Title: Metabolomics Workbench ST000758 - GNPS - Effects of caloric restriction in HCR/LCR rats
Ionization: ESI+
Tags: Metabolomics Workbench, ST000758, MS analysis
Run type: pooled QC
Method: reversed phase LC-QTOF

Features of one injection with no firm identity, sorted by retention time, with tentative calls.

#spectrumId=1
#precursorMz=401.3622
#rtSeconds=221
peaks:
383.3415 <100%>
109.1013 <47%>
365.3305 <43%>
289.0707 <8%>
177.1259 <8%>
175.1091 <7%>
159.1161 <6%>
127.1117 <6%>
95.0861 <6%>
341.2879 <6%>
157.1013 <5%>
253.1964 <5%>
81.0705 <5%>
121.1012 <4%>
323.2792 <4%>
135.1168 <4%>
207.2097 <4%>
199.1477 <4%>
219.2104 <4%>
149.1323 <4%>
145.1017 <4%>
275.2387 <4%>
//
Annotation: The ion is C24H49O4+. This scan alone may not settle the call.

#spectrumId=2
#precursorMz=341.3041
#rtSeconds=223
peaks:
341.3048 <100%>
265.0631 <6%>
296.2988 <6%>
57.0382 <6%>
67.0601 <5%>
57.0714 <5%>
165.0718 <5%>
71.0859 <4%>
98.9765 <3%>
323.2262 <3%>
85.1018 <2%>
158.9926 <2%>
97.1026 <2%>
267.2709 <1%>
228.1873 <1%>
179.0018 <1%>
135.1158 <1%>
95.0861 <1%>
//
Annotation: Best ion formula, uncertain: C21H41O3+.

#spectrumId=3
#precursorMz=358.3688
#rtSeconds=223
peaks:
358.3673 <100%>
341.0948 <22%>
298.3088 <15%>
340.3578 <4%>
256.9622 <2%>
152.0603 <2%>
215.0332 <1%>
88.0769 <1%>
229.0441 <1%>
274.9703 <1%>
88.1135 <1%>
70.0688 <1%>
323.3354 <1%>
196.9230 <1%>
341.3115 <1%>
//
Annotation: Best ion formula, uncertain: C22H48NO2+.

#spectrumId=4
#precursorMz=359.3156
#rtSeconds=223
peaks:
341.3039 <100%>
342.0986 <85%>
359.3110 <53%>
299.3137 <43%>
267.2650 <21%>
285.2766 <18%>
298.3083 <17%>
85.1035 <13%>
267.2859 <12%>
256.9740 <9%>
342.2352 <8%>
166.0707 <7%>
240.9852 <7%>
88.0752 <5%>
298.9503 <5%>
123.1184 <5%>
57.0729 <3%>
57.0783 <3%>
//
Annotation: The ion is C21H43O4+. This scan alone may not settle the call.

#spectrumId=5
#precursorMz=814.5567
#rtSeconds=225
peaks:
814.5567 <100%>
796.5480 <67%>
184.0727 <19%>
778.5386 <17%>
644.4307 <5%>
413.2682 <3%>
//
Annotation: Best ion formula, uncertain: C44H81NO10P+. Class: Glycerophospholipids. Estimated probability 0.83.
Assigned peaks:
  814.5567 = C44H81NO10P+ precursor
  796.5480 = C44H79NO9P+
  778.5386 = C44H77NO8P+
  644.4307 = C34H63NO8P+
  184.0727 = C5H15NO4P+

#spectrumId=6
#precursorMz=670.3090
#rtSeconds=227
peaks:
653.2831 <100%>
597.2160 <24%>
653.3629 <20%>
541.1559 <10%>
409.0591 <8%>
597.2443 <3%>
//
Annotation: Mass differences fit NH3 to 653.2831. Formula candidates: C32H48NO14+ 0.14. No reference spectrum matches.

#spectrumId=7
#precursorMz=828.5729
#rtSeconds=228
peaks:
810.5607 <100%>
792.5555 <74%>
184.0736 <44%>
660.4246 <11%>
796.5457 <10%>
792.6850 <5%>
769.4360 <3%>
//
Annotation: Mass differences fit H2O to 810.5607, 2 H2O to 792.5555. No confident formula. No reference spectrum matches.

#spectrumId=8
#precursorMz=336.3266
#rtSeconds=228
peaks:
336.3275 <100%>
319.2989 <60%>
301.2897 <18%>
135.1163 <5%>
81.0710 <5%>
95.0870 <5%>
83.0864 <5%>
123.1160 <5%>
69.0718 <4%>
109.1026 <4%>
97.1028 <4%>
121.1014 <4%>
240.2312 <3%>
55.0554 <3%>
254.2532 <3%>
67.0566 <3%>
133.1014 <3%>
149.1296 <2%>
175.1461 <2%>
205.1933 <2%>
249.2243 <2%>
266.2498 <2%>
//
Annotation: Best ion formula, uncertain: C22H42NO+. Estimated probability 0.80.
Assigned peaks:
  336.3275 = C22H42NO+ precursor
  319.2989 = C22H39O+
  301.2897 = C22H37+
  240.2312 = C15H30NO+
  135.1163 = C10H15+
  133.1014 = C10H13+
  123.1160 = C9H15+
  121.1014 = C9H13+
  83.0864 = C6H11+
  81.0710 = C6H9+
  55.0554 = C4H7+

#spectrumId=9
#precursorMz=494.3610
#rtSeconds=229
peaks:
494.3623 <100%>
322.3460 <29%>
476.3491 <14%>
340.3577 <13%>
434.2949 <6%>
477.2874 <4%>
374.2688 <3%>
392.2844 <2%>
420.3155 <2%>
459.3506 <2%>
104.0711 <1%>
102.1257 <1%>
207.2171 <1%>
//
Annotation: Probably LPE O-20:1, C25H52NO6P, as [M+H]+. Estimated probability 0.86.
Assigned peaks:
  494.3623 = C25H53NO6P+ precursor
  476.3491 = C25H51NO5P+
  340.3577 = C22H46NO+
  322.3460 = C22H44N+
  104.0711 = C4H10NO2+

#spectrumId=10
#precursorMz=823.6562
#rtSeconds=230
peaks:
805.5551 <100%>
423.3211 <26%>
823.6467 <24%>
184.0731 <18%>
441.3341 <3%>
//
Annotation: Best ion formula, uncertain: C54H88NaO4+.

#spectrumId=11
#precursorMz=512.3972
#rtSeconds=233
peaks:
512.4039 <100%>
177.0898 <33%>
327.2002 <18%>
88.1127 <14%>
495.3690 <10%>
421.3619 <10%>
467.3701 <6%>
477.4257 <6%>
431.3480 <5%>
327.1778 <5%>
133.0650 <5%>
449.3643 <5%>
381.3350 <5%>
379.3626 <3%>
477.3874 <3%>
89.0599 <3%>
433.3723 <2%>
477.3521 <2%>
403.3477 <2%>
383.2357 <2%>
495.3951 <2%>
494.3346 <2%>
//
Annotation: Low-mass fragments fit 89.0599 C4H9O2+, 88.1127 C5H14N+. No confident formula. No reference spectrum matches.

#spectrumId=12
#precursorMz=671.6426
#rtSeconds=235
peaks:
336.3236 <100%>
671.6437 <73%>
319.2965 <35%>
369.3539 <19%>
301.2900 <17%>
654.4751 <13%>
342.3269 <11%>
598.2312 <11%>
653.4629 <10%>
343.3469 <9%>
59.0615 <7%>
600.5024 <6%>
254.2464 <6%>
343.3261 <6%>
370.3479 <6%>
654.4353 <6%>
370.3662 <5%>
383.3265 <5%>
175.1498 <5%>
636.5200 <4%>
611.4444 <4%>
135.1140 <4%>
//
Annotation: The ion is C44H83N2O2+. This scan alone may not settle the call.

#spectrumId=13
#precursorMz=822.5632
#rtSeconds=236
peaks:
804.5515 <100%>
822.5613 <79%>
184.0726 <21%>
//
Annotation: Probably PC 38:6;O, C46H80NO9P, as [M+H]+. Estimated probability 0.82.
Assigned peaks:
  822.5613 = C46H81NO9P+ precursor
  804.5515 = C46H79NO8P+
  184.0726 = C5H15NO4P+

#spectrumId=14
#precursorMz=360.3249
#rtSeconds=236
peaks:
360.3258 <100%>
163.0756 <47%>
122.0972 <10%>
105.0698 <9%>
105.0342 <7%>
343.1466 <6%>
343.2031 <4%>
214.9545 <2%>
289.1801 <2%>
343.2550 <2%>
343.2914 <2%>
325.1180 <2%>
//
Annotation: The ion is C24H42NO+.

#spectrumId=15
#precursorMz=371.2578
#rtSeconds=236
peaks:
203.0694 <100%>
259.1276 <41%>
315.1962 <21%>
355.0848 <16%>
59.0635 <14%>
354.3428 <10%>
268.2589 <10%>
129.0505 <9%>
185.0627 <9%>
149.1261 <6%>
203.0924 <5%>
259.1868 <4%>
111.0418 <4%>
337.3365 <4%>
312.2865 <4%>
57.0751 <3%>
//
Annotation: Likely formula C24H34O3 ([M+H]+, ion C24H35O3+). Estimated probability 0.76.
Assigned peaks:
  315.1962 = C20H27O3+
  203.0694 = C12H11O3+
